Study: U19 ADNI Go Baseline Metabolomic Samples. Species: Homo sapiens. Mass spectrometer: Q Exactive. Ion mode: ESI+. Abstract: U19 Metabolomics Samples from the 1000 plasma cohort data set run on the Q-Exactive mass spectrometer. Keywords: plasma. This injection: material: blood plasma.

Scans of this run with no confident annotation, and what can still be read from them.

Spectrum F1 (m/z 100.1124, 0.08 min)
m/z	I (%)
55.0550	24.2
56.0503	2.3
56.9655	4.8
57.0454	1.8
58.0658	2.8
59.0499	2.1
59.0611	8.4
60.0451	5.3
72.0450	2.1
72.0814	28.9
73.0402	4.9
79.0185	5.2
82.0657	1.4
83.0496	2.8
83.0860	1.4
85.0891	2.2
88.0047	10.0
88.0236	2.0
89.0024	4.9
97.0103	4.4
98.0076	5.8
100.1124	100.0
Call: C6H14N+; most likely C6H13N as [M+H]+. No structure assigned.

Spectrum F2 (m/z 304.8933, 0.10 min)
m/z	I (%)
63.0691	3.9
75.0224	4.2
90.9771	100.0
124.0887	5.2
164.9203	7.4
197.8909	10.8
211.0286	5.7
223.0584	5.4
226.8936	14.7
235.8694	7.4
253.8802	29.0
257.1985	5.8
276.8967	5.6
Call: Reads as inorganic or metal-containing ion. (p = 0.80)

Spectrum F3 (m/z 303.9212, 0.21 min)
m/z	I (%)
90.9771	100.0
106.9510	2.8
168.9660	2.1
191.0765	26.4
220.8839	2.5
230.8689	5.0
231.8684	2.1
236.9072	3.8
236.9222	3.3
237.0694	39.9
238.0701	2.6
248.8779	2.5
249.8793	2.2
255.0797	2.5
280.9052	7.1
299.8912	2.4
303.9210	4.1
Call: Reads as inorganic or metal-containing ion. (p = 0.80)

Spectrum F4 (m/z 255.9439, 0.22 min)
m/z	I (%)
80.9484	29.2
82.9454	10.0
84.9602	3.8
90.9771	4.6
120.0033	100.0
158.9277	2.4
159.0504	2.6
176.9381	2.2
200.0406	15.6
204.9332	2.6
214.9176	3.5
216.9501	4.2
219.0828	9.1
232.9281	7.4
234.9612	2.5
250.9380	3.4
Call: Reads as inorganic or metal-containing ion. This scan alone may not settle the call. (p = 0.78)

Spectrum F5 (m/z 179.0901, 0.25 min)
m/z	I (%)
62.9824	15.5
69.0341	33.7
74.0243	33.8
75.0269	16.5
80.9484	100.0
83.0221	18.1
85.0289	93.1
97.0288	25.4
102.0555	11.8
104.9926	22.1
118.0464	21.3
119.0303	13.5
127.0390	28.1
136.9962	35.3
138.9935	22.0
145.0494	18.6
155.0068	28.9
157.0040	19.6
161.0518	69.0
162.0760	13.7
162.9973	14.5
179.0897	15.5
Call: Fragments with one fitting formula: 102.0555 C4H8NO2+.

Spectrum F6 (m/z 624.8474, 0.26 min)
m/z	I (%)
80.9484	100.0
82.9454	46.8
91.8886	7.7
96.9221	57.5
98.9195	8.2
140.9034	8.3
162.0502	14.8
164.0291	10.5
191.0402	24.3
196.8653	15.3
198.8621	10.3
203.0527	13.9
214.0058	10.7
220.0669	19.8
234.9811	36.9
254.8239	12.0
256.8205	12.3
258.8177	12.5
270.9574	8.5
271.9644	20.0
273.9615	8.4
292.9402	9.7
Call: Reads as inorganic or metal-containing ion. (p = 0.80)

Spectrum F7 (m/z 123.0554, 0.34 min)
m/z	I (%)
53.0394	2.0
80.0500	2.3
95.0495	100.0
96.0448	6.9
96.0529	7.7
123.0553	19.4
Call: The ion is C6H7N2O+.

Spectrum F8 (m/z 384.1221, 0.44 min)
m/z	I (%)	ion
69.0454	6.1	C3H5N2+
87.0268	5.9	C4H7S+
107.0494	22.0	C7H7O+
113.0348	5.6	C4H5N2O2+
114.0374	7.1	C5H8NS+
122.0602	4.9	C7H8NO+
126.0373	6.5	C6H8NS+
160.0426	52.5	C6H10NO2S+
163.0864	5.4	C9H11N2O+
174.0586	6.1	C7H12NO2S+
180.0653	4.8	C9H10NO3+
183.0586	9.8	C8H11N2OS+
189.0691	100.0	C7H13N2O2S+
190.0730	7.2
191.0815	10.2	C10H11N2O2+
229.0640	8.6	C9H13N2O3S+
243.1128	5.1	C14H15N2O2+
277.1004	6.6	C14H17N2O2S+
305.0950	6.2	C15H17N2O3S+ loss of CH5NO3
323.1057	45.6	C15H19N2O4S+ loss of CH3NO2
324.1088	11.2
367.0955	7.3	C16H19N2O6S+ loss of NH3
Call: C16H22N3O6S+; most likely C16H21N3O6S as [M+H]+. No structure assigned. (p = 0.80).
Structure candidates for C16H21N3O6S [M+H]+, most likely first: 50% amoxicilloic acid, CC1(C)SC(C(NC(=O)C(N)c2ccc(O)cc2)C(=O)O)NC1C(=O)O | 4% CC(C)(S)C(N=CC(NC(=O)C(N)c1ccc(O)cc1)C(=O)O)C(=O)O | 46% other

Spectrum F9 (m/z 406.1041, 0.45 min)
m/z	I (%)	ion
80.9483	9.0
91.8885	3.9
145.9908	3.8
155.0139	4.4
172.0401	8.8
213.0633	78.2	C10H10N2NaO2+
214.0667	10.0
284.1367	100.0	C14H19N3NaO2+
285.1400	16.9
337.7798	4.6
348.7353	4.6
362.1143	16.5	C15H21N3NaO4S+ loss of CO2
Call: Best ion formula, uncertain: C16H21N3NaO6S+. Class: Carboxylic acids and derivatives. (p = 0.57).
Structure candidates for C16H21N3O6S [M+Na]+, most likely first: 45% amoxicilloic acid, CC1(C)SC(C(NC(=O)C(N)c2ccc(O)cc2)C(=O)O)NC1C(=O)O | 55% other

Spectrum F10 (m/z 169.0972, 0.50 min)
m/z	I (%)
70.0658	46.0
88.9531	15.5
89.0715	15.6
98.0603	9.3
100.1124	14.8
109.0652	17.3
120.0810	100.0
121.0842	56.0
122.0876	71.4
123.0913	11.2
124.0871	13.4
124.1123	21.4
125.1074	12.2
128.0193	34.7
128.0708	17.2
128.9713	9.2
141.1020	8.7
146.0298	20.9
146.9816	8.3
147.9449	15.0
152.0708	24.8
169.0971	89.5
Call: The ion is C8H13N2O2+.

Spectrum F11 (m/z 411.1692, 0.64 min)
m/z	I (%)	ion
56.9781	4.0
58.0262	5.1
70.0658	7.1	C4H8N+
80.9483	11.0
82.9455	11.3
85.8857	5.3
90.9772	8.4
91.9989	5.9	CH2NO4+
114.0010	100.0	C4H4NOS+
160.0428	7.0	C6H10NO2S+
167.9963	5.1	C3H6NO5S+
180.0482	9.8	C9H10NOS+
204.0068	8.9	C5H6N3O4S+
208.0424	31.1	C10H10NO2S+
211.0714	6.9	C9H11N2O4+
211.9061	6.5
349.0852	17.6
350.0879	7.1
Call: C18H27N4O5S+; most likely C18H26N4O5S as [M+H]+. No structure assigned. (p = 0.89)

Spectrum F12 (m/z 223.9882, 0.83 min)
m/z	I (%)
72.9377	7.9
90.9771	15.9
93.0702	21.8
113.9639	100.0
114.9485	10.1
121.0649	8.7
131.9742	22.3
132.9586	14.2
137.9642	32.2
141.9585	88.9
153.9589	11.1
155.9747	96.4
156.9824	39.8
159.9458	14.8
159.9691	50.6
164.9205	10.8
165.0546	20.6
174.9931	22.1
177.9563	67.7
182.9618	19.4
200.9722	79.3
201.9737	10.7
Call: Reads as inorganic or metal-containing ion. (p = 0.80)

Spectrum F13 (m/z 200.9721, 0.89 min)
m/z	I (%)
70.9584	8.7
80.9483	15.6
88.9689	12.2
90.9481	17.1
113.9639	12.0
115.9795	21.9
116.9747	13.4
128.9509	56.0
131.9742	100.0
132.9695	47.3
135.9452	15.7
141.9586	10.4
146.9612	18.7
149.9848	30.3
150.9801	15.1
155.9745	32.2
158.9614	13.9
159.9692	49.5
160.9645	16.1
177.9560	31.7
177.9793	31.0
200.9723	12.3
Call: Probably not a sample metabolite as such: iron adduct ion, FeC5H7NO4+. (p = 0.97)

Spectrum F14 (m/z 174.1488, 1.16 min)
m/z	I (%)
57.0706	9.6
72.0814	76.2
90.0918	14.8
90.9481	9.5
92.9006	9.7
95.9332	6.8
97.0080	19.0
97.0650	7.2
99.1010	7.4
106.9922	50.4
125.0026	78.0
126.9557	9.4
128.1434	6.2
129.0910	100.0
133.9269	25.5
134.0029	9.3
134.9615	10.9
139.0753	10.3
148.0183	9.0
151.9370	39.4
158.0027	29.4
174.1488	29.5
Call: C9H20NO2+; most likely C9H19NO2 as [M+H]+. No structure assigned. Some main peaks are unassigned, so the spectrum may be mixed.

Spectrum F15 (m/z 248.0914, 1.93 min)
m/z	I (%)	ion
63.0515	4.3
77.9076	5.5
82.9476	4.5
84.0449	46.9	C4H6NO+
84.9601	6.8
91.0546	13.3	C7H7+
102.0553	10.0	C4H8NO2+
124.0869	44.2
125.0903	7.3
130.0498	100.0	C5H8NO3+
131.0531	7.4
136.0757	14.4	C8H10NO+
160.1676	5.5
193.1246	4.8
211.1823	5.3
222.8671	5.3
224.9269	20.2
225.8249	5.1
226.9225	6.7
Call: [M+H-H2O]+ of C13H15NO5; a weak lead is N-Phenylacetylglutamic acid, O=C(O)CCC(NC(=O)Cc1ccccc1)C(=O)O or something close to it. This scan alone may not settle the call. (p = 0.58).
Structure candidates for C13H15NO5 [M+H-H2O]+, most likely first: 40% N-Phenylacetylglutamic acid, O=C(O)CCC(NC(=O)Cc1ccccc1)C(=O)O | 60% other

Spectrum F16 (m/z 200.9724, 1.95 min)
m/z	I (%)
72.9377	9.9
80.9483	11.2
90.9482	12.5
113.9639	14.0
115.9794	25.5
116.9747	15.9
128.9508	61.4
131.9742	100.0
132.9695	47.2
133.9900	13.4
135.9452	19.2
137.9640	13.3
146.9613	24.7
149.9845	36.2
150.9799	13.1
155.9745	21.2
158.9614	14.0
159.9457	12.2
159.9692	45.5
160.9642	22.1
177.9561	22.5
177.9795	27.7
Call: Probably not a sample metabolite as such: iron adduct ion, FeC5H7NO4+. (p = 0.97)

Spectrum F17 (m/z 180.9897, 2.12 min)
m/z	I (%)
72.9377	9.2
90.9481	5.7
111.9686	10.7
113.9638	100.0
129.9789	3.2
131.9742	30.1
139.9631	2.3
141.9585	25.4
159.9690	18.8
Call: Reads as inorganic or metal-containing ion. (p = 0.80)

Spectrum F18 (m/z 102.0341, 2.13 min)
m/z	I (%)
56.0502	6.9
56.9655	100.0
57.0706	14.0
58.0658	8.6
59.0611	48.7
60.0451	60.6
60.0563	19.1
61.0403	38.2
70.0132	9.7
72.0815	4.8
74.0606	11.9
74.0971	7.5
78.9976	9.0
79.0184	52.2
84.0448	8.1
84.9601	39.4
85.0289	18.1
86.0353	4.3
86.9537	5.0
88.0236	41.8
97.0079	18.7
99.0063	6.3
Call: Unknown.

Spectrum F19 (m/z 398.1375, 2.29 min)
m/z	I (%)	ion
107.0493	13.3	C7H7O+
114.0374	15.7	C5H8NS+
116.0707	10.5	C5H10NO2+
127.0502	30.9	C5H7N2O2+
160.0425	100.0	C6H10NO2S+
162.0548	11.6	C9H8NO2+
187.0532	9.4	C7H11N2O2S+
194.0811	16.1	C10H12NO3+
217.0607	11.0	C11H9N2O3+
221.0916	9.7	C11H13N2O3+
222.0754	9.5
232.0600	8.5
235.0710	11.1	C11H11N2O4+
243.0432	9.0	C9H11N2O4S+
247.0744	9.6
249.0867	21.6	C12H13N2O4+
255.0435	20.0	C10H11N2O4S+
301.1176	15.4
335.1048	9.3
349.0848	89.9	C16H17N2O5S+ loss of CH7NO
350.0879	18.2
381.1107	29.1
Call: The ion is C17H24N3O6S+. (p = 0.97).
Structure candidates, most likely first: 30% COC(=O)C(NC(=O)C(N)c1ccc(O)cc1)C1NC(C(=O)O)C(C)(C)S1 as [M+H]+ | 9% COC1(NC(=O)COc2ccccc2)C(=O)N2C(C(=O)O)C(C)(C)SC21 as [M+NH4]+ | 61% other

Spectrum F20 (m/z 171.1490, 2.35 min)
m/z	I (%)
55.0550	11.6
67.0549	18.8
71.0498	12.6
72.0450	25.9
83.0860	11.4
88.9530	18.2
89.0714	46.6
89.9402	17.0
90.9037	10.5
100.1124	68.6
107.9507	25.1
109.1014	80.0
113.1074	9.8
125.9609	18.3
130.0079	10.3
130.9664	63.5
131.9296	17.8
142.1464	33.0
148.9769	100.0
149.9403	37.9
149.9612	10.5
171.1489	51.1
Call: Best ion formula, uncertain: C9H19N2O+.

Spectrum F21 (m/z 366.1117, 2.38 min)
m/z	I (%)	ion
66.9994	2.9
80.9484	4.9
90.9771	15.8
113.0348	8.6	C4H5N2O2+
114.0373	13.9	C5H8NS+
160.0425	100.0	C6H10NO2S+
161.0461	7.9
162.0388	4.6
169.0793	3.1
207.0762	5.9	C10H11N2O3+
253.7227	3.1
254.2726	3.4
291.0397	3.1
293.3580	2.9
339.0852	2.9
351.8602	3.1
Call: Best ion formula, uncertain: C16H20N3O5S+. This ion alone may not settle the call. (p = 0.84)

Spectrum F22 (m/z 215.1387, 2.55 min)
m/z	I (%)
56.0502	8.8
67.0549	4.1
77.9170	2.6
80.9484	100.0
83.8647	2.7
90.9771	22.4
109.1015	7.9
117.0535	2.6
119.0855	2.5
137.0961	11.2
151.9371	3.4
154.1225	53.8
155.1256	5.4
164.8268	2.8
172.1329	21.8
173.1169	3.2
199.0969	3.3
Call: The ion is C10H19N2O3+. Some main peaks are unassigned, so the spectrum may be mixed.
